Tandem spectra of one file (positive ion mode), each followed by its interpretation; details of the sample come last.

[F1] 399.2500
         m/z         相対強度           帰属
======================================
      55.055         0.30      C4H7+
      57.070         1.00 C4H9+ from *CCCC
      59.069         0.06
      83.085         0.50     C6H11+
      85.955         0.06
      95.086         0.06     C7H11+
      98.984         0.10     H4O4P+
     101.096         0.34 C6H13O+ from *CCOCCCC
     125.000         0.07   C2H6O4P+
     143.011         0.07   C2H8O5P+
     184.889         0.07
     199.073         0.79  C6H16O5P+
     202.947         0.06
     284.815         0.08
     293.133         0.06
     297.087         0.07
     299.161         0.36 C12H28O6P+ from *OP(=O)(OCCOCCCC)OCCOCCCC
     332.944         0.07
Interpretation: Likely Tri(butoxyethyl)phosphate, CCCCOCCOP(=O)(OCCOCCCC)OCCOCCCC (C18H39O7P, [M+H]+). Class: Organic phosphoric acids and derivatives. It comes off at 536 s.
Ranked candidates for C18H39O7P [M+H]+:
Tri(butoxyethyl)phosphate, CCCCOCCOP(=O)(OCCOCCCC)OCCOCCCC (0.72)
other (0.28)

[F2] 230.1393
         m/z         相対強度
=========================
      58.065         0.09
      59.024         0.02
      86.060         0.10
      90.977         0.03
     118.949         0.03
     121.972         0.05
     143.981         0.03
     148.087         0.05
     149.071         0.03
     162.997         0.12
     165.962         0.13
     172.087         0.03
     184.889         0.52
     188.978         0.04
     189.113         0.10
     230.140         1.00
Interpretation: By mass alone: 172.087 C10H10N3+, 148.087 C8H10N3+, 86.060 C4H8NO+, 58.065 C3H8N+. It comes off at 537 s.

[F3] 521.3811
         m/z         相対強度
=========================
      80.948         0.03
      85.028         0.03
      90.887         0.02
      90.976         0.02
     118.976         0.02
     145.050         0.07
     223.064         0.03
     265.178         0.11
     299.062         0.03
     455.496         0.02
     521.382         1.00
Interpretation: By mass alone: 145.050 C6H9O4+, 85.028 C4H5O2+. It comes off at 537 s.

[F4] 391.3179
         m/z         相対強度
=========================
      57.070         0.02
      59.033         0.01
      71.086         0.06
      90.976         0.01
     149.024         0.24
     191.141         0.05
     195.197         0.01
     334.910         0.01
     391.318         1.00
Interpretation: By mass alone: 71.086 C5H11+, 57.070 C4H9+. Formula candidates: C23H44NaO3+ (74% of fragment height). It comes off at 538 s.

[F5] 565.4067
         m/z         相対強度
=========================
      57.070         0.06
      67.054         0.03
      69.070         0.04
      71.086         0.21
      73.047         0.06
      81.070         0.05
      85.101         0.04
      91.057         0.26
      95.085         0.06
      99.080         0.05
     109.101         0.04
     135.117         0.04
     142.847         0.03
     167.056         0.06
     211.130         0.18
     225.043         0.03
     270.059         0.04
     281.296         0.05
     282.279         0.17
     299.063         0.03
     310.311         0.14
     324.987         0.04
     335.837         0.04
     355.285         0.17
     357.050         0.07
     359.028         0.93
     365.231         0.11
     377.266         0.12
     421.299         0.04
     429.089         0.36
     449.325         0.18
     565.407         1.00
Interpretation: Ion formula C31H58NaO7+; adduct and structure open. This ion alone may not settle the call. It comes off at 540 s.

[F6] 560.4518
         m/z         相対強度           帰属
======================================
      57.034         0.03
      57.070         0.29      C4H9+
      57.915         0.04
      67.055         0.04
      69.070         0.05      C5H9+
      71.086         0.38     C5H11+
      81.070         0.05      C6H9+
      83.086         0.05     C6H11+
      85.101         0.04
      87.014         0.03
      93.069         0.05      C7H9+
      95.085         0.20     C7H11+
      99.080         0.32    C6H11O+
     109.101         0.16     C8H13+
     135.117         0.08    C10H15+
     153.127         0.09   C10H17O+
     173.118         0.07   C9H17O3+
     183.175         0.15   C12H23O+
     206.857         0.04
     227.163         0.05  C13H23O3+
     231.183         0.04
     257.211         0.09  C15H29O3+
     325.237         0.48
     355.284         1.00  C21H39O4+
     356.286         0.06
     409.329         0.38
     427.341         0.15 C25H47O5+ loss of C6H15NO2
     529.630         0.05
Interpretation: Ion formula probably C31H62NO7+. It comes off at 542 s.

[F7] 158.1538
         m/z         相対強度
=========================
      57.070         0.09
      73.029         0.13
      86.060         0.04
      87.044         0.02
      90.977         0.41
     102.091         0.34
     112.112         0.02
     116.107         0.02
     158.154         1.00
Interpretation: Ion formula probably C9H20NO+. It comes off at 542 s.

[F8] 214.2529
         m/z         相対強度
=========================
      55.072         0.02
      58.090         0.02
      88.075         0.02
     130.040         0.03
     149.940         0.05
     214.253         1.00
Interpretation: Ion formula C14H32N+; adduct and structure open. It comes off at 544 s.

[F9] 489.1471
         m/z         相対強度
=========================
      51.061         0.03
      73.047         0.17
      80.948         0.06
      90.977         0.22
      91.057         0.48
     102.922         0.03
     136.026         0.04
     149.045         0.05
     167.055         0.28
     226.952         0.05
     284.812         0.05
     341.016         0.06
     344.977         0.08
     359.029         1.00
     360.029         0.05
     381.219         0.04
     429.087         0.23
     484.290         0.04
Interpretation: Likely siloxane background ion. It comes off at 545 s.

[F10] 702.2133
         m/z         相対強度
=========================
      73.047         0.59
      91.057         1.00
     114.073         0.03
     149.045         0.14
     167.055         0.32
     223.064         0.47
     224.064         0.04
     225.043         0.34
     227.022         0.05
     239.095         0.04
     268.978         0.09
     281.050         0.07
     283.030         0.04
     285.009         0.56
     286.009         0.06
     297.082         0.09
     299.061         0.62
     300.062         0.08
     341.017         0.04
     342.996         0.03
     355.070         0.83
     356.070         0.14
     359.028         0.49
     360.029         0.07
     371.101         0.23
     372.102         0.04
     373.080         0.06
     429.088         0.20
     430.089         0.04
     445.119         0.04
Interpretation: Likely siloxane background ion. It comes off at 546 s.

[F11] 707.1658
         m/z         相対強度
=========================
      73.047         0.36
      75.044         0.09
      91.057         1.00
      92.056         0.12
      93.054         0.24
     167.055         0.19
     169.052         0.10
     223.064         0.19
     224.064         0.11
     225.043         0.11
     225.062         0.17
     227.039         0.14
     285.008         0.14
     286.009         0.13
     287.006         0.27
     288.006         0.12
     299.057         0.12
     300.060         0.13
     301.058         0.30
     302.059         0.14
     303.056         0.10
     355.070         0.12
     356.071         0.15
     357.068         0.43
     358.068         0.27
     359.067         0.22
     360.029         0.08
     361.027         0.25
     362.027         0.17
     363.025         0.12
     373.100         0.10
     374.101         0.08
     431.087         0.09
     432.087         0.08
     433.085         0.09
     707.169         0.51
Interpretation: By mass alone: 93.054 C3H9O3+, 75.044 C3H7O2+. It comes off at 547 s.

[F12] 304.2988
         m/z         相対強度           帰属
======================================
      57.070         0.03      C4H9+
      58.065         0.01
      71.086         0.02     C5H11+
      80.050         0.20     C5H6N+
      85.101         0.01     C6H13+
      91.054         0.02      C7H7+
     212.238         0.01 C14H30N+ loss of C7H8
     304.299         1.00  precursor
Interpretation: [M]+ of C21H38N; a weak lead is Benzododecinium, CCCCCCCCCCCC[N+](C)(C)Cc1ccccc1 or something close to it. It comes off at 547 s.
Ranked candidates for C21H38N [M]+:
Benzododecinium, CCCCCCCCCCCC[N+](C)(C)Cc1ccccc1 (0.69)
Cetylpyridinium, CCCCCCCCCCCCCCCC[n+]1ccccc1 (0.06)
other (0.25)

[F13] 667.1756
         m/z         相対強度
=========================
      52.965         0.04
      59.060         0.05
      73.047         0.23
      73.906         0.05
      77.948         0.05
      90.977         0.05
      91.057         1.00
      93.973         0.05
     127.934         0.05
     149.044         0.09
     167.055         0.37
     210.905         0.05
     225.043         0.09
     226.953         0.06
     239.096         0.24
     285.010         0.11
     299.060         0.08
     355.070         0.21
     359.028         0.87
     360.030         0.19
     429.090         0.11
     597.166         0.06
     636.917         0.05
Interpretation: Likely siloxane background ion. It comes off at 548 s.

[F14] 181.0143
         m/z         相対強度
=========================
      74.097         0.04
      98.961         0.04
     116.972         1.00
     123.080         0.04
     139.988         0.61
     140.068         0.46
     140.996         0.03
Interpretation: Likely inorganic or metal-containing ion. It comes off at 549 s.

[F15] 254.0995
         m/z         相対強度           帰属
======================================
      87.044         0.60 C4H7O2+ loss of C6H10NNaO3
     172.097         1.00 C8H14NO3+ loss of C2H3NaO2
     254.100         0.12  precursor
Interpretation: [M+Na]+ of C10H17NO5; best candidate, uncertain: 2-[acetyl(2-acetyloxyethyl)amino]ethyl acetate, CC(=O)OCCN(CCOC(C)=O)C(C)=O. Class: Carboxylic acids and derivatives. It comes off at 549 s.
Ranked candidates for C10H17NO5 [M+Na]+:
2-[acetyl(2-acetyloxyethyl)amino]ethyl acetate, CC(=O)OCCN(CCOC(C)=O)C(C)=O (0.65)
other (0.35)

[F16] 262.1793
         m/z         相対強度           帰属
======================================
      57.070         0.04      C4H9+
      58.066         0.17     C3H8N+
      80.948         0.04
     111.919         0.03
     159.071         0.03
     162.182         0.03
     189.091         0.04 C12H13O2+ loss of C4H11N
     203.245         0.02
     207.009         0.02
     262.180         1.00  precursor
Interpretation: C16H24NO2+; most likely C16H23NO2 as [M+H]+. No structure assigned. It comes off at 549 s.

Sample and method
Source given for the study: food metagenome
MS platform: maXis
Sample metadata: material: not entered; method: C18 reverse phase UHPLC, ESI positive, Bruker maXis impact HD
Data set: GFOP - Food - Beverage - Data set 1
Keywords: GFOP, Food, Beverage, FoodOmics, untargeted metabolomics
